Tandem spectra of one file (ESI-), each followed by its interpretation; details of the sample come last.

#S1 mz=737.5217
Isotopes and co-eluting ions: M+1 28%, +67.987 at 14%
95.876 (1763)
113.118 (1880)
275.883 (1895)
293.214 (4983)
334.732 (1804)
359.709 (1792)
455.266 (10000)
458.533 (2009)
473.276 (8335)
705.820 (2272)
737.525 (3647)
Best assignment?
Tentative formulas, best first: C42H73O10- (46% of fragment height). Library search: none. RT = 8.4 min Energy setting: 30.

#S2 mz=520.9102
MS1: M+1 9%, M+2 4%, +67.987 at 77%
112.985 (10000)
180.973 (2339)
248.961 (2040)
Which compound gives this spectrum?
Reads as inorganic or metal-containing ion. RT = 8.4 min Energy setting: 30.

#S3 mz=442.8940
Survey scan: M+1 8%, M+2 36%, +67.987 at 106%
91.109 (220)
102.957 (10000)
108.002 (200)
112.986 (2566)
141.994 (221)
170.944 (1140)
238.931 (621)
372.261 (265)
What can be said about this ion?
Reads as inorganic or metal-containing ion. RT = 8.4 min Energy setting: 30.

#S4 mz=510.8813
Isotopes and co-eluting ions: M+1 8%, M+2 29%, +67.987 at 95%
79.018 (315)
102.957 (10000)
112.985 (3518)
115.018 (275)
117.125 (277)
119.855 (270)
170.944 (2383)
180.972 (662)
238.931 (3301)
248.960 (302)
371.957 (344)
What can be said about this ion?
Reads as inorganic or metal-containing ion. RT = 8.4 min Energy setting: 30.

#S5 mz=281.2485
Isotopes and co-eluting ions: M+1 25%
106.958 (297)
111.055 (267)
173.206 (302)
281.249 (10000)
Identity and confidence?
Tentative composition C18H33O2-. RT = 8.4 min Energy setting: 30.

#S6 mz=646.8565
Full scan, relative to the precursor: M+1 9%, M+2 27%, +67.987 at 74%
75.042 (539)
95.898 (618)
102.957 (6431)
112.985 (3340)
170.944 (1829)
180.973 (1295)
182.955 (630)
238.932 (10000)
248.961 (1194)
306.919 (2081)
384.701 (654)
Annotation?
Reads as inorganic or metal-containing ion. RT = 8.4 min Energy setting: 30.

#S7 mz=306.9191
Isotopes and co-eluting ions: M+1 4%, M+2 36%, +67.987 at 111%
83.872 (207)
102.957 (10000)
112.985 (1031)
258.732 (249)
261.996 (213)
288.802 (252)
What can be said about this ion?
Reads as inorganic or metal-containing ion. RT = 8.4 min Energy setting: 30.

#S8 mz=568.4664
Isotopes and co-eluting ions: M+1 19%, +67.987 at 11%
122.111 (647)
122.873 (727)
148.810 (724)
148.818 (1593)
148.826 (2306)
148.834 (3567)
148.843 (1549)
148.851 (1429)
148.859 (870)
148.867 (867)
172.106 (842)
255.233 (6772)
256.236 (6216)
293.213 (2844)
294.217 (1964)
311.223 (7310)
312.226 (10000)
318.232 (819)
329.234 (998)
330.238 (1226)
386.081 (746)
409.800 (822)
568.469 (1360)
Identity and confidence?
Composition C34H63O6-; not identified further. The selected precursor is its M+1 isotope peak. RT = 8.4 min Energy setting: 30.

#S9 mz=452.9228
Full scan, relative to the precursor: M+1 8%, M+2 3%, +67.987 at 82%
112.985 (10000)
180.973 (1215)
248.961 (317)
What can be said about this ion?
Likely salt cluster ion: C7H7O14Na6-. RT = 8.4 min Energy setting: 30.

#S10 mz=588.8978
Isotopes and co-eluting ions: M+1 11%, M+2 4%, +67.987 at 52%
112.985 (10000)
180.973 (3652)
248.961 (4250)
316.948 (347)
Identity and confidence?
Reads as inorganic or metal-containing ion. RT = 8.4 min Energy setting: 30.

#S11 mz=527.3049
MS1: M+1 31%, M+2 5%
79.957 (345)
80.965 (197) "HO3S-"
102.956 (373)
112.985 (270)
254.916 (303)
311.275 (166)
311.296 (4634) "C20H39O2-"
322.907 (142)
344.896 (458)
380.718 (133)
527.305 (10000) "C28H47O7S- precursor"
Best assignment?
Ion C28H47O7S-, likely [M-H]- of C28H48O7S; structure open. RT = 8.4 min Energy setting: 30.

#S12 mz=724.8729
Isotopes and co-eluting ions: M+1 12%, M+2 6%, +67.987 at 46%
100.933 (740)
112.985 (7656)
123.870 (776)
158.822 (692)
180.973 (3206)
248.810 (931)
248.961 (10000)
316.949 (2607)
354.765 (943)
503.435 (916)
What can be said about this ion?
Likely salt cluster ion: C11H7O18F6Na8-. RT = 8.4 min Energy setting: 30.

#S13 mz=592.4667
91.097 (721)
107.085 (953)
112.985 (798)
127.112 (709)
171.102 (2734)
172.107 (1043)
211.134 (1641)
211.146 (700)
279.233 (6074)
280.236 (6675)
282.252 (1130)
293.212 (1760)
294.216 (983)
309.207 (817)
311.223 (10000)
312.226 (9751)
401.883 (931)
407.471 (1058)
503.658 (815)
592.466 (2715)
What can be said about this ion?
Composition C36H63O6-; not identified further. Class: Fatty Acyls. The selected precursor is its M+1 isotope peak. RT = 8.4 min Energy setting: 30.

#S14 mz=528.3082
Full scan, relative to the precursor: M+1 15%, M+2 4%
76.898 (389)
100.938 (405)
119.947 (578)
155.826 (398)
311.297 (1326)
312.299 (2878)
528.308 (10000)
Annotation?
Tentative composition C28H47O7S-. The selected precursor is its M+1 isotope peak. RT = 8.4 min Energy setting: 30.

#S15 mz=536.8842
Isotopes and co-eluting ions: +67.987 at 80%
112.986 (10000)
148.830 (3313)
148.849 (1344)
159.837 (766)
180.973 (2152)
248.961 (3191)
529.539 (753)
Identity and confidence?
Reads as inorganic or metal-containing ion. RT = 8.4 min Energy setting: 30.

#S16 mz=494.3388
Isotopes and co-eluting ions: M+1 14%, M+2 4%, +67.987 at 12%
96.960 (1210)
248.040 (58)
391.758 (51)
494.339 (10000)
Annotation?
[M-H]- of C29H50O4S; probably beta-Sitosteryl sulfate, CCC(CCC(C)C1CCC2C3CC=C4CC(OS(=O)(=O)O)CCC4(C)C3CCC12C)C(C)C or a near isomer. The selected precursor is its M+1 isotope peak. RT = 8.5 min Energy setting: 30.

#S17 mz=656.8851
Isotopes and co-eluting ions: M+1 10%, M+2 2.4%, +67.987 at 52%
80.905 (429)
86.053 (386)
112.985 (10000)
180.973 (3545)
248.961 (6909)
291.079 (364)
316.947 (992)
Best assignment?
Reads as inorganic or metal-containing ion. RT = 8.5 min Energy setting: 30.

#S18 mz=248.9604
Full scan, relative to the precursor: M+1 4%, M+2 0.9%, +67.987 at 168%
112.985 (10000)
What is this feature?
Reads as inorganic or metal-containing ion. RT = 8.5 min Energy setting: 30.

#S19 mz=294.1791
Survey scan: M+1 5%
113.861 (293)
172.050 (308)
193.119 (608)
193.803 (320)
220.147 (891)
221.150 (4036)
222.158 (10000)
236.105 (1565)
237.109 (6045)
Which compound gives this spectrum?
Composition C17H25O4-; not identified further. The selected precursor is its M+1 isotope peak. RT = 8.5 min Energy setting: 30.

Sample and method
Source: Helicoverpa armigera
Acquired on: Thermo Fusion Tribrid Orbitrap
This injection: treatment: artificial diet (control); method: negative mode; time: late response (48 h); material: whole larvae; medium: artificial diet; sample source: Late
Dataset: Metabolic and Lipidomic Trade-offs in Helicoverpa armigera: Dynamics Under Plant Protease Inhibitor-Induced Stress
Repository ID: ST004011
